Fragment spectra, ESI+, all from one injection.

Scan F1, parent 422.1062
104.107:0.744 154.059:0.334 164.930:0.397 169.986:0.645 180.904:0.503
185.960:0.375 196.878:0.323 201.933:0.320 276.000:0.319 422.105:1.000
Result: By mass alone: 104.107 C5H14NO+. Often a marker: 104.107 (choline); isomers are possible. No formula scored well. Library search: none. It comes off at 0.3 min.

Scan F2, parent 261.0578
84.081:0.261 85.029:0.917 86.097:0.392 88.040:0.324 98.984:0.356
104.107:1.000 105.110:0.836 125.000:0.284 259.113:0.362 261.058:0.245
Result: By mass alone: 85.029 C4H5O2+. No formula scored well. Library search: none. It comes off at 0.4 min.

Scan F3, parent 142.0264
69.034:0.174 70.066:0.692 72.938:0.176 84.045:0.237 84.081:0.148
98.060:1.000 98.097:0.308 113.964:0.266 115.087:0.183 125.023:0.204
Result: By mass alone: 69.034 C4H5O+. No formula scored well. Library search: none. It comes off at 0.4 min.

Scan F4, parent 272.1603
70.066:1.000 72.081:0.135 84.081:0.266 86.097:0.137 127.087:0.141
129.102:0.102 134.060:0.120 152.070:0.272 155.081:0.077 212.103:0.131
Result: Likely formula C12H21N3O4 ([M+H]+, ion C12H22N3O4+). (p = 0.78). It comes off at 0.6 min.
Annotated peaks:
m/z 70.066 C4H8N+
m/z 72.081 C4H10N+
m/z 84.081 C5H10N+
m/z 86.097 C5H12N+
m/z 127.087 C6H11N2O+
m/z 129.102 C6H13N2O+
m/z 134.060 C8H8NO+
m/z 152.070 C8H10NO2+
m/z 155.081 C7H11N2O2+
m/z 212.103 C9H14N3O3+ loss of C3H8O

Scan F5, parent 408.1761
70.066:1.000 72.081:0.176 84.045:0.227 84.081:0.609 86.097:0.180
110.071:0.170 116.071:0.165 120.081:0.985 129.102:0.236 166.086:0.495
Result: Ion formula probably C19H26N3O7+. The call may need more than this one scan. (p = 0.56). It comes off at 0.6 min.
Annotated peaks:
m/z 70.066 C4H8N+
m/z 72.081 C4H10N+
m/z 84.045 C4H6NO+
m/z 84.081 C5H10N+
m/z 86.097 C5H12N+
m/z 110.071 C5H8N3+
m/z 116.071 C5H10NO2+
m/z 120.081 C8H10N+
m/z 129.102 C6H13N2O+
m/z 166.086 C9H12NO2+

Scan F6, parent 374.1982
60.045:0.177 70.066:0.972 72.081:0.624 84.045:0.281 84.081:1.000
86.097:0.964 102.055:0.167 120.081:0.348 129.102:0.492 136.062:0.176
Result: By mass alone: 120.081 C8H10N+, 102.055 C4H8NO2+, 86.097 C5H12N+, 84.081 C5H10N+, 84.045 C4H6NO+, 72.081 C4H10N+, 70.066 C4H8N+, 60.045 C2H6NO+. Often a marker: 120.081 (phenylalanine immonium), 86.097 (leucine or isoleucine immonium), 84.081 (lysine or pipecolate immonium); isomers are possible. No formula scored well. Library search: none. It comes off at 0.6 min.

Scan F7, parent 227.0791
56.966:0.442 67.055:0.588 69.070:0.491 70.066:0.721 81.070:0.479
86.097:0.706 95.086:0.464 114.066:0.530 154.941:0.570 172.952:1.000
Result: Ion formula C11H12N2NaO2+; adduct and structure open. Another ion of the same compound would help confirm this. (p = 0.92). It comes off at 1.7 min.
Annotated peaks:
m/z 67.055 C5H7+
m/z 69.070 C5H9+
m/z 70.066 C4H8N+
m/z 81.070 C6H9+
m/z 95.086 C7H11+

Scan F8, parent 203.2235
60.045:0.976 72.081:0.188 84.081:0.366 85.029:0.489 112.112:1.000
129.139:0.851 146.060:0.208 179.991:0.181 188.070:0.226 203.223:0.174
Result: Ion formula C10H27N4+; adduct and structure open. Some main peaks are unassigned, so the spectrum may be mixed. It comes off at 2.0 min.

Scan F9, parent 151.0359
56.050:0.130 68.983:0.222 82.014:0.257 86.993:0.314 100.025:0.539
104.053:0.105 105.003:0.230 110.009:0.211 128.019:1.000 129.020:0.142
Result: Reads as magnesium adduct ion (MgC5H7N2O2+). (p = 0.79). It comes off at 2.1 min.

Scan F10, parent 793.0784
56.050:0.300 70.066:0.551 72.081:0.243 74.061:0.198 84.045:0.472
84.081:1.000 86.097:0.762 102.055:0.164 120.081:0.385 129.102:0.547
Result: By mass alone: 120.081 C8H10N+, 102.055 C4H8NO2+, 86.097 C5H12N+, 84.081 C5H10N+, 84.045 C4H6NO+, 74.061 C3H8NO+, 72.081 C4H10N+, 70.066 C4H8N+, 56.050 C3H6N+. Often a marker: 120.081 (phenylalanine immonium), 86.097 (leucine or isoleucine immonium), 84.081 (lysine or pipecolate immonium); isomers are possible. No formula scored well. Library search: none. It comes off at 2.4 min.

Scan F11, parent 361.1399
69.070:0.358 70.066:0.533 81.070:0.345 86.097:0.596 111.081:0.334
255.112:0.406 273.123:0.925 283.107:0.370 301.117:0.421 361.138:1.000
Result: Tentative formulas, best first: C18H21N2O6+ (score 0.56, explains 90%). The first would be C18H20N2O6 as [M+H]+. Under C18H21N2O6+: peaks explained: 283.107 C16H15N2O3+, 273.123 C15H17N2O3+, 255.112 C15H15N2O2+, 111.081 C7H11O+, 86.097 C5H12N+, 81.070 C6H9+, 70.066 C4H8N+, 69.070 C5H9+. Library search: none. It comes off at 2.4 min.

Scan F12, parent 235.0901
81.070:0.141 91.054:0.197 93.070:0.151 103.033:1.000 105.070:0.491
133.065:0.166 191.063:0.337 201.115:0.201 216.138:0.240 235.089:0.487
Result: By mass alone: 105.070 C8H9+, 93.070 C7H9+, 91.054 C7H7+, 81.070 C6H9+. Often a marker: 91.054 (benzyl or tropylium); isomers are possible. Tentative formulas, best first: C12H15N2OS+ (score 0.45, explains 86%). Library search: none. It comes off at 2.4 min.

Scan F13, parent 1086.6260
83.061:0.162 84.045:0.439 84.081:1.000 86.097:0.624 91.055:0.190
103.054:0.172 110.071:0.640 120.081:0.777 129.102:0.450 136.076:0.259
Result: By mass alone: 120.081 C8H10N+, 110.071 C5H8N3+, 103.054 C8H7+, 91.055 C7H7+, 86.097 C5H12N+, 84.081 C5H10N+, 84.045 C4H6NO+, 83.061 C4H7N2+. Often a marker: 120.081 (phenylalanine immonium), 110.071 (histidine immonium), 91.055 (benzyl or tropylium); isomers are possible. No formula scored well. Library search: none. It comes off at 2.5 min.

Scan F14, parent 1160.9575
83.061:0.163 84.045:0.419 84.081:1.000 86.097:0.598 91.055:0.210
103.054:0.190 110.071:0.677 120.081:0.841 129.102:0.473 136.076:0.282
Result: By mass alone: 120.081 C8H10N+, 110.071 C5H8N3+, 103.054 C8H7+, 91.055 C7H7+, 86.097 C5H12N+, 84.081 C5H10N+, 84.045 C4H6NO+, 83.061 C4H7N2+. Often a marker: 120.081 (phenylalanine immonium), 110.071 (histidine immonium), 91.055 (benzyl or tropylium); isomers are possible. No formula scored well. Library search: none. It comes off at 2.5 min.

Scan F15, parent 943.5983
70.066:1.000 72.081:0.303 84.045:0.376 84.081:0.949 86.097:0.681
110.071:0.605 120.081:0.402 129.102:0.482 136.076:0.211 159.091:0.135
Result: By mass alone: 159.091 C10H11N2+, 120.081 C8H10N+, 110.071 C5H8N3+, 86.097 C5H12N+, 84.081 C5H10N+, 84.045 C4H6NO+, 72.081 C4H10N+, 70.066 C4H8N+. Often a marker: 120.081 (phenylalanine immonium), 110.071 (histidine immonium), 86.097 (leucine or isoleucine immonium); isomers are possible. No formula scored well. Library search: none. It comes off at 2.5 min.

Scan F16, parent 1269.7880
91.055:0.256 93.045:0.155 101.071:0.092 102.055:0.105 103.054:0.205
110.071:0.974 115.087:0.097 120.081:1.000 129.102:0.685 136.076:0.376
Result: By mass alone: 120.081 C8H10N+, 115.087 C5H11N2O+, 110.071 C5H8N3+, 103.054 C8H7+, 102.055 C4H8NO2+, 101.071 C4H9N2O+, 93.045 C5H5N2+, 91.055 C7H7+. Often a marker: 120.081 (phenylalanine immonium), 110.071 (histidine immonium), 91.055 (benzyl or tropylium); isomers are possible. No formula scored well. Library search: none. It comes off at 2.5 min.

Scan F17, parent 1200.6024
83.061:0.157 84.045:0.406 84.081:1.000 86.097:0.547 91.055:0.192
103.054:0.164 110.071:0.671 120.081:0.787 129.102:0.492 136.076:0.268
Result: By mass alone: 120.081 C8H10N+, 110.071 C5H8N3+, 103.054 C8H7+, 91.055 C7H7+, 86.097 C5H12N+, 84.081 C5H10N+, 84.045 C4H6NO+, 83.061 C4H7N2+. Often a marker: 120.081 (phenylalanine immonium), 110.071 (histidine immonium), 91.055 (benzyl or tropylium); isomers are possible. No formula scored well. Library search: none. It comes off at 2.5 min.

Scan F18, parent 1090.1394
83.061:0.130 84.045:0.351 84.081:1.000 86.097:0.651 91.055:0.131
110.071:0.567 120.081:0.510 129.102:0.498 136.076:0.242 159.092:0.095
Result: By mass alone: 159.092 C10H11N2+, 120.081 C8H10N+, 110.071 C5H8N3+, 91.055 C7H7+, 86.097 C5H12N+, 84.081 C5H10N+, 84.045 C4H6NO+, 83.061 C4H7N2+. Often a marker: 120.081 (phenylalanine immonium), 110.071 (histidine immonium), 86.097 (leucine or isoleucine immonium); isomers are possible. No formula scored well. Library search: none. It comes off at 2.5 min.

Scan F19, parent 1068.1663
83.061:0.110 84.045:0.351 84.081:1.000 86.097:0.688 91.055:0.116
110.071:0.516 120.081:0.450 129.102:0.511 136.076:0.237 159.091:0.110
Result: By mass alone: 159.091 C10H11N2+, 120.081 C8H10N+, 110.071 C5H8N3+, 91.055 C7H7+, 86.097 C5H12N+, 84.081 C5H10N+, 84.045 C4H6NO+, 83.061 C4H7N2+. Often a marker: 120.081 (phenylalanine immonium), 110.071 (histidine immonium), 86.097 (leucine or isoleucine immonium); isomers are possible. No formula scored well. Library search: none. It comes off at 2.5 min.

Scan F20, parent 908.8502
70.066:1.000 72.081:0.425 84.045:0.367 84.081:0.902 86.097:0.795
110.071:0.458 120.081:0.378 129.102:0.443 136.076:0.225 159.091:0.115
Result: By mass alone: 159.091 C10H11N2+, 120.081 C8H10N+, 110.071 C5H8N3+, 86.097 C5H12N+, 84.081 C5H10N+, 84.045 C4H6NO+, 72.081 C4H10N+, 70.066 C4H8N+. Often a marker: 120.081 (phenylalanine immonium), 110.071 (histidine immonium), 86.097 (leucine or isoleucine immonium); isomers are possible. No formula scored well. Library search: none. It comes off at 2.5 min.

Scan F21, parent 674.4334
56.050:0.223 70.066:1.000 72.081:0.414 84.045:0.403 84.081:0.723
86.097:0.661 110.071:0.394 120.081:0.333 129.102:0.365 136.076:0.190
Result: By mass alone: 120.081 C8H10N+, 110.071 C5H8N3+, 86.097 C5H12N+, 84.081 C5H10N+, 84.045 C4H6NO+, 72.081 C4H10N+, 70.066 C4H8N+, 56.050 C3H6N+. Often a marker: 120.081 (phenylalanine immonium), 110.071 (histidine immonium), 86.097 (leucine or isoleucine immonium); isomers are possible. No formula scored well. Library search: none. It comes off at 2.5 min.

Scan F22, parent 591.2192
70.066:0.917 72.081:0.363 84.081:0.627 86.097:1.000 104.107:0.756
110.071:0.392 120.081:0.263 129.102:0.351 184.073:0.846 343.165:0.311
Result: By mass alone: 120.081 C8H10N+, 110.071 C5H8N3+, 104.107 C5H14NO+, 86.097 C5H12N+, 84.081 C5H10N+, 72.081 C4H10N+, 70.066 C4H8N+. Often a marker: 120.081 (phenylalanine immonium), 110.071 (histidine immonium), 104.107 (choline); isomers are possible. No formula scored well. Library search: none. It comes off at 2.5 min.

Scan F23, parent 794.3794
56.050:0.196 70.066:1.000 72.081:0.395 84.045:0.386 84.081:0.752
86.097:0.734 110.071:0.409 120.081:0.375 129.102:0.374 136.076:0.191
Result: By mass alone: 120.081 C8H10N+, 110.071 C5H8N3+, 86.097 C5H12N+, 84.081 C5H10N+, 84.045 C4H6NO+, 72.081 C4H10N+, 70.066 C4H8N+, 56.050 C3H6N+. Often a marker: 120.081 (phenylalanine immonium), 110.071 (histidine immonium), 86.097 (leucine or isoleucine immonium); isomers are possible. No formula scored well. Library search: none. It comes off at 2.6 min.

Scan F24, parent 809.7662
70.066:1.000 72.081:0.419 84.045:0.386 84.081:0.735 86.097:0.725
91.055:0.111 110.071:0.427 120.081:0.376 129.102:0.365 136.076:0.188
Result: By mass alone: 120.081 C8H10N+, 110.071 C5H8N3+, 91.055 C7H7+, 86.097 C5H12N+, 84.081 C5H10N+, 84.045 C4H6NO+, 72.081 C4H10N+, 70.066 C4H8N+. Often a marker: 120.081 (phenylalanine immonium), 110.071 (histidine immonium), 84.081 (lysine or pipecolate immonium); isomers are possible. No formula scored well. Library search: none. It comes off at 2.6 min.

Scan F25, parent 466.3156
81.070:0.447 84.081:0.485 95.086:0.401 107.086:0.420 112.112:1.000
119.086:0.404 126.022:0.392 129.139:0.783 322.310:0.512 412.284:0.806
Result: Likely glycocholic acid, CC(CCC(=O)NCC(=O)O)C1CCC2C3C(O)CC4CC(O)CCC4(C)C3CC(O)C12C or a close isomer (C26H43NO6, [M+H]+). Likely class: Steroids and steroid derivatives. (p = 0.84). It comes off at 2.6 min.
Ranked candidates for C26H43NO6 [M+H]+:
CC(CCC(=O)NCC(=O)O)C1CCC2C3(O)CCC4CC(O)CCC4(C)C3CC(O)C12C, p=0.09
glycocholic acid, CC(CCC(=O)NCC(=O)O)C1CCC2C3C(O)CC4CC(O)CCC4(C)C3CC(O)C12C, p=0.07
something else, p=0.84
Annotated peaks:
m/z 81.070 C6H9+
m/z 84.081 C5H10N+
m/z 95.086 C7H11+
m/z 107.086 C8H11+
m/z 112.112 C7H14N+
m/z 119.086 C9H11+
m/z 322.310 C21H40NO+
m/z 412.284 C26H38NO3+ loss of 3 H2O

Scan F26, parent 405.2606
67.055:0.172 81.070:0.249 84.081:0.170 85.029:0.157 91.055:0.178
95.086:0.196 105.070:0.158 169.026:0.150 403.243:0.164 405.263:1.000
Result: By mass alone: 105.070 C8H9+, 95.086 C7H11+, 91.055 C7H7+, 85.029 C4H5O2+, 84.081 C5H10N+, 81.070 C6H9+, 67.055 C5H7+. Often a marker: 91.055 (benzyl or tropylium), 84.081 (lysine or pipecolate immonium); isomers are possible. No formula scored well. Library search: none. It comes off at 2.8 min.

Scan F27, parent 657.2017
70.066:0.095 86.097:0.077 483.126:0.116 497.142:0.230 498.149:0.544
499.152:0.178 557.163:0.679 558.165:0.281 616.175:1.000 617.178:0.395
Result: By mass alone: 86.097 C5H12N+, 70.066 C4H8N+. No formula scored well. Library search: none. It comes off at 2.8 min.

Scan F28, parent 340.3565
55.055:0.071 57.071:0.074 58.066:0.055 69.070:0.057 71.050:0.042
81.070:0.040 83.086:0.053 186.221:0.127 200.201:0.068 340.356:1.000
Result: Ion formula probably C22H46NO+. (p = 0.52). It comes off at 2.8 min.
Ranked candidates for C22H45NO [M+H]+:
Docosanamide, CCCCCCCCCCCCCCCCCCCCCC(N)=O, p=0.15
something else, p=0.85
Annotated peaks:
m/z 55.055 C4H7+
m/z 57.071 C4H9+
m/z 58.066 C3H8N+
m/z 69.070 C5H9+
m/z 71.050 C4H7O+
m/z 81.070 C6H9+
m/z 83.086 C6H11+
m/z 186.221 C12H28N+
m/z 200.201 C12H26NO+
m/z 340.356 precursor

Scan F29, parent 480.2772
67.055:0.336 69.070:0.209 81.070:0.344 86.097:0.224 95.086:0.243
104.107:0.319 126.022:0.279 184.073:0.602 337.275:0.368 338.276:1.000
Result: By mass alone: 104.107 C5H14NO+, 95.086 C7H11+, 86.097 C5H12N+, 81.070 C6H9+, 69.070 C5H9+, 67.055 C5H7+. Often a marker: 104.107 (choline); isomers are possible. No formula scored well. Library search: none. It comes off at 2.9 min.

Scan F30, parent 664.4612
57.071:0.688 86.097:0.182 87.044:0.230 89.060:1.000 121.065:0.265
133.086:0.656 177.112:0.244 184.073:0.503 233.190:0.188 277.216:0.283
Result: Tentative formulas, best first: C34H66NO11+ (score 0.84, explains 97%). Under C34H66NO11+: peaks explained: 277.216 C18H29O2+, 233.190 C16H25O+, 177.112 C8H17O4+, 133.086 C6H13O3+, 121.065 C8H9O+, 89.060 C4H9O2+, 87.044 C4H7O2+, 57.071 C4H9+. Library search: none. It comes off at 3.0 min.

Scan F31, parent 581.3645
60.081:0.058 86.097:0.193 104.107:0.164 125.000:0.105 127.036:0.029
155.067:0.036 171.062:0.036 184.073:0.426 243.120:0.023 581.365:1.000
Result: By mass alone: 104.107 C5H14NO+, 86.097 C5H12N+, 60.081 C3H10N+. Often a marker: 104.107 (choline); isomers are possible. No formula scored well. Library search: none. It comes off at 3.0 min.

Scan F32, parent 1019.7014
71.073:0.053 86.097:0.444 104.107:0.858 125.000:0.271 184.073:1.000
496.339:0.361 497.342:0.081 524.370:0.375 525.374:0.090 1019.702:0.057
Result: Likely the lipid PE O-20:0 (C25H52NO7P, [2M+H]+). Another ion of the same compound would help confirm this. (p = 0.81). It comes off at 3.1 min.
Annotated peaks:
m/z 86.097 C5H12N+
m/z 104.107 C5H14NO+
m/z 125.000 C2H6O4P+
m/z 184.073 C5H15NO4P+
m/z 1019.702 precursor

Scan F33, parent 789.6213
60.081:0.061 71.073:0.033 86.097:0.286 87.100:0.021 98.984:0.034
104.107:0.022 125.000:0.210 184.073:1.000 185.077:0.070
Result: By mass alone: 86.097 C5H12N+, 60.081 C3H10N+. No formula scored well. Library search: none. It comes off at 3.4 min.

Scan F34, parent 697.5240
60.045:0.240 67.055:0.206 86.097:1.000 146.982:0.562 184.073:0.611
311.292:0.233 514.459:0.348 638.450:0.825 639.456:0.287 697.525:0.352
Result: Likely formula C37H75N2O6P ([M+Na]+, ion C37H75N2NaO6P+). (p = 0.87). It comes off at 3.5 min.
Annotated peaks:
m/z 60.045 C2H6NO+
m/z 67.055 C5H7+
m/z 86.097 C5H12N+
m/z 146.982 C2H5NaO4P+
m/z 514.459 C32H61NNaO2+
m/z 638.450 C34H66NNaO6P+ loss of C3H9N
m/z 697.525 precursor

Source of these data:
Organism or sample type: Mus musculus
Acquired on: Q Exactive Plus
Material: oesophagus
Health: acute Chagas disease
Strain: C3H/HeJ
Method: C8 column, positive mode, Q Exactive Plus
Time: 17 days after infection
Treatment: infected, vehicle (water)
Study: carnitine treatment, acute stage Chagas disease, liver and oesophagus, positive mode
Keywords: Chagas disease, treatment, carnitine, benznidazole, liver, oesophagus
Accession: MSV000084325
